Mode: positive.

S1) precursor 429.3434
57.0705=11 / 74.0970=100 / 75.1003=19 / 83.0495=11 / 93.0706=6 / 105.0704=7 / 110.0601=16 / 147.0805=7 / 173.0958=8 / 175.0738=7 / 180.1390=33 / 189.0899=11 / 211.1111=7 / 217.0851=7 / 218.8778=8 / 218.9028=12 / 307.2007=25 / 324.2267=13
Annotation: C22H45N4O4+; most likely C11H22N2O2 as [2M+H]+. No structure assigned. Another ion of the same compound would help confirm this. RT 4.0 min.
Annotated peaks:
- 57.0705: C4H9+
- 74.0970: C4H12N+
- 83.0495: C5H7O+
- 93.0706: C7H9+
- 105.0704: C8H9+
- 110.0601: C6H8NO+
- 147.0805: C10H11O+
- 173.0958: C12H13O+
- 180.1390: C11H18NO+
- 189.0899: C10H11N3O+•

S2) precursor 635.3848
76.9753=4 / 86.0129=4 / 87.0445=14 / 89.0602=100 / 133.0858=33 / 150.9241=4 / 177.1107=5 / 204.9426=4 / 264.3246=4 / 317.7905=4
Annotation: Likely HO-PEG14-OH, OCCOCCOCCOCCOCCOCCOCCOCCOCCOCCOCCOCCOCCOCCO (C28H58O15, [M+H]+). Class: Organooxygen compounds. RT 4.1 min.
Annotated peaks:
- 87.0445: C4H7O2+
- 89.0602: C4H9O2+ (*CCOCCO)
- 133.0858: C6H13O3+ (*CCOCCOCCO)
Possible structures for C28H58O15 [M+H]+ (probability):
- HO-PEG14-OH, OCCOCCOCCOCCOCCOCCOCCOCCOCCOCCOCCOCCOCCOCCO 0.82
- none of these 0.18

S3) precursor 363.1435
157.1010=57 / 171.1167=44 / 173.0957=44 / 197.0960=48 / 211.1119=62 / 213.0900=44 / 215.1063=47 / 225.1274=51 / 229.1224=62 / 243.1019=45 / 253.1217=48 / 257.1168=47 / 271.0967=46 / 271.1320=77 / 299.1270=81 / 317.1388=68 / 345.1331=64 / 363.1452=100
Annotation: C19H23O7+; most likely C19H22O7 as [M+H]+. No structure assigned. RT 4.1 min.
Annotated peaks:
- 157.1010: C12H13+
- 171.1167: C13H15+ (C6H8O7 lost)
- 173.0957: C12H13O+ (C7H10O6 lost)
- 197.0960: C14H13O+ (C5H10O6 lost)
- 211.1119: C15H15O+ (C4H8O6 lost)
- 215.1063: C14H15O2+ (C5H8O5 lost)
- 225.1274: C16H17O+ (C3H6O6 lost)
- 229.1224: C15H17O2+ (C4H6O5 lost)
- 243.1019: C15H15O3+ (C4H8O4 lost)
- 257.1168: C16H17O3+ (C3H6O4 lost)
- 271.0967: C16H15O4+ (C3H8O3 lost)
- 317.1388: C18H21O5+ (CH2O2 lost)
- 345.1331: C19H21O6+ (H2O lost)
- 363.1452: precursor
Possible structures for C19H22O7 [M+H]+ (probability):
- Nagilactone C, CC(C)c1oc(=O)cc2c1C(O)C1OC(=O)C3(C)C(O)C4OC4C2(C)C13 0.12
- none of these 0.88

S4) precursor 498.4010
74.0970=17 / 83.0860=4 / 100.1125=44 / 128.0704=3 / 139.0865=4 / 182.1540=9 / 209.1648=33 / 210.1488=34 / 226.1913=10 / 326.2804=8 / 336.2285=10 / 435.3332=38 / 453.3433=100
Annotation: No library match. No formula scored well. Mass differences fit C2H7N to 453.3433. By mass alone: 100.1125 C6H14N+, 74.0970 C4H12N+. RT 4.1 min.

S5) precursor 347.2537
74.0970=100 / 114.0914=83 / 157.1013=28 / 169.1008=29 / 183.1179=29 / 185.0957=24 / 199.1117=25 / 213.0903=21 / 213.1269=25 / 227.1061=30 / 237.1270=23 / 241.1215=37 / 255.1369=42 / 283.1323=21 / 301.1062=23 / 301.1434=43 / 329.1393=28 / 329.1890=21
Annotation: Tentative composition C17H35N2O5+. A better scan would help confirm this. RT 4.1 min.

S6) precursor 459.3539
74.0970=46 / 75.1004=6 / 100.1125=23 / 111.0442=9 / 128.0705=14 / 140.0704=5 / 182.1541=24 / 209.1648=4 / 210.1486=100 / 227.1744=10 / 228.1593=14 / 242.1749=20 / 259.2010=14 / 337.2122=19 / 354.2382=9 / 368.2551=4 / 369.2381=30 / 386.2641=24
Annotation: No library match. Ranked ion formulas (unconfirmed): C23H47N4O5+ 0.09. By mass alone: 128.0705 C6H10NO2+, 111.0442 C6H7O2+, 100.1125 C6H14N+, 74.0970 C4H12N+. RT 4.1 min.

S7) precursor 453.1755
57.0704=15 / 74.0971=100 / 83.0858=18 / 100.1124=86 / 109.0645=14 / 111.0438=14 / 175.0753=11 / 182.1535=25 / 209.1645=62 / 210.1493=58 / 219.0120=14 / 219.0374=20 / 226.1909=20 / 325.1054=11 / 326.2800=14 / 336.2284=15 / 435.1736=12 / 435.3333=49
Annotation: Tentative composition C22H29O10+. A better scan would help confirm this. Some main peaks are unassigned, so the spectrum may be mixed. RT 4.2 min.

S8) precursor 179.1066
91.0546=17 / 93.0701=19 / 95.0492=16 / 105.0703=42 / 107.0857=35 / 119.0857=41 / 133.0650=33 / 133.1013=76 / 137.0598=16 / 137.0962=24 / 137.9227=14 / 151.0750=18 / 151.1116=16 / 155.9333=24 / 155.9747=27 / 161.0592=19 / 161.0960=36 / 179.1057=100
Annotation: C11H15O2+; most likely C11H14O2 as [M+H]+. No structure assigned. RT 4.2 min.
Annotated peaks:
- 91.0546: C7H7+ (C4H8O2 lost)
- 93.0701: C7H9+ (C4H6O2 lost)
- 95.0492: C6H7O+ (C5H8O lost)
- 105.0703: C8H9+ (C3H6O2 lost)
- 107.0857: C8H11+ (C3H4O2 lost)
- 119.0857: C9H11+ (C2H4O2 lost)
- 133.0650: C9H9O+ (C2H6O lost)
- 133.1013: C10H13+ (CH2O2 lost)
- 137.0598: C8H9O2+ (C3H6 lost)
- 137.0962: C9H13O+ (C2H2O lost)
- 151.0750: C9H11O2+ (C2H4 lost)
- 151.1116: C10H15O+ (CO lost)
- 161.0960: C11H13O+ (H2O lost)
- 179.1057: precursor
Possible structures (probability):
- Loliolide, CC1(C)CC(O)CC2(C)OC(=O)C=C12 as [M+H-H2O]+ 0.19
- 4a,7-dimethyl-6,8a-dihydro-5H-chromen-2-one, CC1=CC2OC(=O)C=CC2(C)CC1 as [M+H]+ 0.04
- none of these 0.77

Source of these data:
Source given for the study: environmental samples
MS platform: Q Exactive
Run details: material: seawater dissolved organic matter (PPL extract); setting: shipboard incubation experiment; method: LC-MS/MS positive mode, Q Exactive
Data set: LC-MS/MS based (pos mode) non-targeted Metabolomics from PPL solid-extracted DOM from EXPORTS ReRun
